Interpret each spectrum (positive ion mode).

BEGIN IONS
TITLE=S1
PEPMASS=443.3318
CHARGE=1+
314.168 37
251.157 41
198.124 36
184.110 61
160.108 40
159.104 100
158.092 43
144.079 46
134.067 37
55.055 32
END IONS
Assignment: Composition C23H48NaO6+; not identified further. Another ion of the same compound would help confirm this. RT = 2.7 min

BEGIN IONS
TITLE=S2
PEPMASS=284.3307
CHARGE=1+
208.113 4
116.052 11
85.025 5
60.080 100 C3H10N+
58.062 70
56.058 11
55.054 23 C4H7+
END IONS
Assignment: [M]+ of C19H42N; a weak lead is cetrimonium, CCCCCCCCCCCCCCCC[N+](C)(C)C or something close to it. This scan alone may not settle the call. Confidence 0.67. RT = 2.8 min.
Candidates for C19H42N [M]+, with the chance of each: cetrimonium, CCCCCCCCCCCCCCCC[N+](C)(C)C: 0.67 | trimethyl(4,8,12-trimethyltridecyl)azanium, CC(C)CCCC(C)CCCC(C)CCC[N+](C)(C)C: 0.07 | none of these: 0.26

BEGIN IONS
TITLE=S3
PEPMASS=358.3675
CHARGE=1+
255.091 13
156.074 14
131.074 12
89.074 18
88.074 38
71.081 15
70.065 100
68.046 12
58.063 19
57.068 67 C4H9+
END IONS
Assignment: Composition C22H48NO2+; not identified further. This scan alone may not settle the call. Confidence 0.92. RT = 2.8 min

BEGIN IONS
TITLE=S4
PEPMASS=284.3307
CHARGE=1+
254.087 3
69.068 6 C5H9+
67.053 6
61.085 10
60.081 100 C3H10N+
59.072 16
58.065 87 C3H8N+
57.069 62 C4H9+
56.048 13
55.053 19 C4H7+
END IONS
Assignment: [M]+ of C19H42N; probably cetrimonium, CCCCCCCCCCCCCCCC[N+](C)(C)C or a near isomer. Likely class: Organonitrogen compounds. Confidence 0.88. RT = 2.8 min.
Candidates for C19H42N [M]+, with the chance of each: cetrimonium, CCCCCCCCCCCCCCCC[N+](C)(C)C: 0.88 | none of these: 0.12

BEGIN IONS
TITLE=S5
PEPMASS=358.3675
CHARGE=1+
169.079 5
135.026 6
131.075 6
102.089 4
88.072 15
86.057 6
70.065 100
68.051 8
58.064 8
57.069 83 C4H9+
END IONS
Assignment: Composition C22H48NO2+; not identified further. This scan alone may not settle the call. Confidence 0.92. RT = 2.8 min

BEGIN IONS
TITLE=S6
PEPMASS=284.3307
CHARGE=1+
115.051 13
80.056 8
70.062 11
61.083 12
60.079 100 C3H10N+
58.064 79 C3H8N+
57.069 41 C4H9+
56.047 21
55.053 18 C4H7+
END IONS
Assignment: [M]+ of C19H42N; probably cetrimonium, CCCCCCCCCCCCCCCC[N+](C)(C)C or a near isomer. Confidence 0.88. RT = 2.8 min.
Candidates for C19H42N [M]+, with the chance of each: cetrimonium, CCCCCCCCCCCCCCCC[N+](C)(C)C: 0.88 | none of these: 0.12

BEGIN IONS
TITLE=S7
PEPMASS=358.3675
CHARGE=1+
167.077 13
118.997 8
116.044 11
91.053 27
88.054 19
70.064 100 C4H8N+
57.071 69 C4H9+
56.048 12 C3H6N+
55.054 39 C4H7+
53.036 15
END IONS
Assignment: [M+H]+ of C22H47NO2; a weak lead is Stearyldiethanolamine, CCCCCCCCCCCCCCCCCCN(CCO)CCO or something close to it. Confidence 0.51. RT = 2.8 min.
Candidates for C22H47NO2 [M+H]+, with the chance of each: Stearyldiethanolamine, CCCCCCCCCCCCCCCCCCN(CCO)CCO: 0.51 | none of these: 0.49

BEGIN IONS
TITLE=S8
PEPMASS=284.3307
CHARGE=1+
193.090 6
61.082 7
60.081 100 C3H10N+
58.064 26 C3H8N+
57.068 14
56.048 9
55.050 4
END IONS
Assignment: [M]+ of C19H42N; probably cetrimonium, CCCCCCCCCCCCCCCC[N+](C)(C)C or a near isomer. Confidence 0.89. RT = 2.8 min.
Candidates for C19H42N [M]+, with the chance of each: cetrimonium, CCCCCCCCCCCCCCCC[N+](C)(C)C: 0.89 | none of these: 0.11

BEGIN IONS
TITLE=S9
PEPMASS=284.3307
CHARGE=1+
61.081 29
60.079 100 C3H10N+
58.063 38
57.069 17 C4H9+
END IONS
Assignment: [M]+ of C19H42N; probably cetrimonium, CCCCCCCCCCCCCCCC[N+](C)(C)C or a near isomer. Confidence 0.89. RT = 2.8 min.
Candidates for C19H42N [M]+, with the chance of each: cetrimonium, CCCCCCCCCCCCCCCC[N+](C)(C)C: 0.89 | none of these: 0.11

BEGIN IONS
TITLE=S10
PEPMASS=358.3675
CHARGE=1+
330.701 5
282.909 15
117.049 9
88.073 14
74.063 11
71.058 10
70.065 100 C4H8N+
58.072 19
57.070 78 C4H9+
55.054 43 C4H7+
END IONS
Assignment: Best ion formula, uncertain: C22H48NO2+. This scan alone may not settle the call. Confidence 0.89. RT = 2.8 min

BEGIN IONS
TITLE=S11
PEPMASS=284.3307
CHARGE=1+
228.090 3
60.080 100 C3H10N+
59.074 24
58.066 81 C3H8N+
57.070 22 C4H9+
53.040 9
END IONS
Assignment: [M]+ of C19H42N; probably cetrimonium, CCCCCCCCCCCCCCCC[N+](C)(C)C or a near isomer. Confidence 0.87. RT = 2.8 min.
Candidates for C19H42N [M]+, with the chance of each: cetrimonium, CCCCCCCCCCCCCCCC[N+](C)(C)C: 0.87 | none of these: 0.13

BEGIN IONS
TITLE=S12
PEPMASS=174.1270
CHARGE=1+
130.061 28
115.052 44
91.054 19 C7H7+ (C5H9N lost)
90.046 26
89.039 100 C7H5+ (C5H11N lost)
77.038 78 C6H5+ (C6H11N lost)
75.022 27
65.038 52 C5H5+ (C7H11N lost)
63.022 48 C5H3+ (C7H13N lost)
51.022 74 C4H3+ (C8H13N lost)
END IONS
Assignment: [M+H]+ of C12H15N; best candidate, uncertain: 2,2,4-Trimethyl-1,2-dihydroquinoline, CC1=CC(C)(C)Nc2ccccc21. Confidence 0.55. RT = 2.8 min.
Candidates for C12H15N [M+H]+, with the chance of each: 2,2,4-Trimethyl-1,2-dihydroquinoline, CC1=CC(C)(C)Nc2ccccc21: 0.55 | none of these: 0.45

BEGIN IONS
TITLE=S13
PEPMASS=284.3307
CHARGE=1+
256.324 15
197.095 11
135.009 11
128.056 8
120.838 12
119.065 8
117.064 10
60.080 100 C3H10N+
58.065 60 C3H8N+
57.069 13 C4H9+
END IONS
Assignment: [M]+ of C19H42N; a weak lead is cetrimonium, CCCCCCCCCCCCCCCC[N+](C)(C)C or something close to it. This scan alone may not settle the call. Confidence 0.59. RT = 2.8 min.
Candidates for C19H42N [M]+, with the chance of each: cetrimonium, CCCCCCCCCCCCCCCC[N+](C)(C)C: 0.59 | none of these: 0.41

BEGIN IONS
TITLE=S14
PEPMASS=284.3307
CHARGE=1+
229.073 5
218.101 9
61.083 26
60.080 100 C3H10N+
59.064 6
58.064 6 C3H8N+
57.070 18 C4H9+
57.056 13
END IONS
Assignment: [M]+ of C19H42N; probably cetrimonium, CCCCCCCCCCCCCCCC[N+](C)(C)C or a near isomer. Confidence 0.86. RT = 2.8 min.
Candidates for C19H42N [M]+, with the chance of each: cetrimonium, CCCCCCCCCCCCCCCC[N+](C)(C)C: 0.86 | none of these: 0.14

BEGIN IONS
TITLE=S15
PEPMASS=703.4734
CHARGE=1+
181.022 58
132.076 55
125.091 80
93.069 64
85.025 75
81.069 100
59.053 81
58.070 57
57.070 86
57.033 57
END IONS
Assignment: Small ions: 57.070 C4H9+, 57.033 C3H5O+. RT = 2.9 min

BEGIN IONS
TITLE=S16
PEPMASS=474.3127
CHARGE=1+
250.060 18 C12H13NO3P+
215.020 4
174.029 13
156.019 29
105.070 5 C8H9+
95.048 6
91.053 24 C7H7+
77.038 33 C6H5+
58.072 12
57.070 100 C4H9+
END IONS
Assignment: Best ion formula, uncertain: C28H45NO3P+. Likely class: Benzene and substituted derivatives. Confidence 0.79. RT = 2.9 min.
Candidates for C28H44NO3P [M+H]+, with the chance of each: CC(C)(C)c1ccc(OP(N)(=O)Oc2ccc(C(C)(C)C)cc2C(C)(C)C)c(C(C)(C)C)c1 (in silico): 0.15 | none of these: 0.85

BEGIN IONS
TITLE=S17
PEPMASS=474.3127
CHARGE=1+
250.060 25 C12H13NO3P+
174.031 11 C6H9NO3P+
157.020 6
156.020 36
117.066 10
105.069 8 C8H9+
91.054 8 C7H7+
77.038 31 C6H5+
57.070 100 C4H9+
55.053 7 C4H7+
END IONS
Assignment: Best ion formula, uncertain: C28H45NO3P+. Confidence 0.79. RT = 2.9 min.
Candidates for C28H44NO3P [M+H]+, with the chance of each: CC(C)(C)c1ccc(OP(N)(=O)Oc2ccc(C(C)(C)C)cc2C(C)(C)C)c(C(C)(C)C)c1 (in silico): 0.15 | none of these: 0.85

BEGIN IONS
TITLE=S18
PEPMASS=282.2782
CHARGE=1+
106.068 11
81.071 7 C6H9+
79.051 13
77.034 7
72.044 20 C3H6NO+
69.067 8
60.079 21 C3H10N+
58.062 13
56.056 14
55.054 100 C4H7+
END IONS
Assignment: Composition C18H36NO+; not identified further. This scan alone may not settle the call. Confidence 0.94. RT = 3.0 min

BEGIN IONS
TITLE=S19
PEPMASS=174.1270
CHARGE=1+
117.055 29
103.051 49
101.036 24
91.052 39 C7H7+ (C5H9N lost)
89.038 44 C7H5+ (C5H11N lost)
77.038 100 C6H5+ (C6H11N lost)
75.018 24
65.037 61 C5H5+ (C7H11N lost)
63.020 42
51.022 74 C4H3+ (C8H13N lost)
END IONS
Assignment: [M+H]+ of C12H15N; best candidate, uncertain: 2,2,4-Trimethyl-1,2-dihydroquinoline, CC1=CC(C)(C)Nc2ccccc21. Confidence 0.54. RT = 3.0 min.
Candidates for C12H15N [M+H]+, with the chance of each: 2,2,4-Trimethyl-1,2-dihydroquinoline, CC1=CC(C)(C)Nc2ccccc21: 0.54 | none of these: 0.46

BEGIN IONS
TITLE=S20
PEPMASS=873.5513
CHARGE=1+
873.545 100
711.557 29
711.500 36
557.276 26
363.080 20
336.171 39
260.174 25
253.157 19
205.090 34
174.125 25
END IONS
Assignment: Precursor loses C6H10O5 to 711.500. RT = 3.0 min

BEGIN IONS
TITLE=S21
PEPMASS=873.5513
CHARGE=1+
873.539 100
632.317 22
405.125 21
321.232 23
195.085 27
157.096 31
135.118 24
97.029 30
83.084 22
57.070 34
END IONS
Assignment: Small ions: 135.118 C10H15+, 83.084 C6H11+, 57.070 C4H9+. RT = 3.0 min

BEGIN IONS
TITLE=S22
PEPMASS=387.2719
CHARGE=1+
121.029 36 C7H5O2+
95.082 28
93.031 30
82.035 25
81.068 28 C6H9+
69.033 61 C4H5O+
67.055 55 C5H7+
57.070 100 C4H9+
55.055 64 C4H7+
53.039 41 C4H5+
END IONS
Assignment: Best ion formula, uncertain: C21H39O6+. Confidence 0.57. RT = 3.0 min

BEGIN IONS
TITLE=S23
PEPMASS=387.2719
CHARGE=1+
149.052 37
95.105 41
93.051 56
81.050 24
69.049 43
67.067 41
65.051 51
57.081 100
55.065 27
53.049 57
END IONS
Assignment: Best ion formula, uncertain: C21H39O6+. This scan alone may not settle the call. Much of the strong signal is not assigned to this ion. RT = 3.0 min

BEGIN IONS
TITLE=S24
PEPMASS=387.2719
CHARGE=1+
149.023 31 C8H5O3+
85.028 30 C4H5O2+
81.031 37
79.054 24 C6H7+
69.069 32 C5H9+
67.053 42 C5H7+
57.070 100 C4H9+
55.054 63 C4H7+
55.016 25
53.037 76 C4H5+
END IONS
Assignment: Best ion formula, uncertain: C21H39O6+. This scan alone may not settle the call. Confidence 0.78. RT = 3.1 min

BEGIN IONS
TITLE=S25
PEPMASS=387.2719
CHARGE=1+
99.043 39 C5H7O2+
81.069 50 C6H9+
81.033 36 C5H5O+
79.051 34
69.032 73 C4H5O+
67.054 43 C5H7+
57.070 100 C4H9+
57.032 58
55.053 58 C4H7+
53.038 36 C4H5+
END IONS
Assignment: Best ion formula, uncertain: C21H39O6+. Confidence 0.80. RT = 3.1 min

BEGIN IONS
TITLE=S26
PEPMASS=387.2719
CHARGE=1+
95.085 20 C7H11+
81.067 15
81.033 48 C5H5O+
79.051 15
70.070 16
69.033 27 C4H5O+
67.053 27 C5H7+
57.070 100 C4H9+
55.053 54 C4H7+
53.038 26 C4H5+
END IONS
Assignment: Best ion formula, uncertain: C21H39O6+. This scan alone may not settle the call. Confidence 0.78. RT = 3.1 min

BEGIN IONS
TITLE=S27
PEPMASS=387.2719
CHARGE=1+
119.070 16 C5H11O3+
97.027 19 C5H5O2+
95.085 53 C7H11+
81.068 19 C6H9+
81.033 40 C5H5O+
69.033 47 C4H5O+
67.053 23 C5H7+
57.070 100 C4H9+
55.054 61 C4H7+
53.039 18 C4H5+
END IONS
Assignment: Best ion formula, uncertain: C21H39O6+. This scan alone may not settle the call. Confidence 0.78. RT = 3.1 min

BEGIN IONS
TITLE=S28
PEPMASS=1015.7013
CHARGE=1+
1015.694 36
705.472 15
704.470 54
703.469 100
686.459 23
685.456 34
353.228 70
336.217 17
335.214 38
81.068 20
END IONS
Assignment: Best ion formula, uncertain: C57H100NaO13+. RT = 3.2 min

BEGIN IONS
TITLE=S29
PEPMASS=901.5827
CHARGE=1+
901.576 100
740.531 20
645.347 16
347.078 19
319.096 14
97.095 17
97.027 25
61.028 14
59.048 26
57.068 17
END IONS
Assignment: Small ions: 61.028 C2H5O2+, 59.048 C3H7O+. RT = 3.2 min

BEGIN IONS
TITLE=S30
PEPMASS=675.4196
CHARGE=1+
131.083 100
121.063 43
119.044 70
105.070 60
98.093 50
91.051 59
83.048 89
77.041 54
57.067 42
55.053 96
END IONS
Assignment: Small ions: 105.070 C8H9+, 55.053 C4H7+. RT = 3.2 min

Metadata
Sample origin: Antarctic bacteria
MS platform: Agilent QTOF
Medium: CGA
Study: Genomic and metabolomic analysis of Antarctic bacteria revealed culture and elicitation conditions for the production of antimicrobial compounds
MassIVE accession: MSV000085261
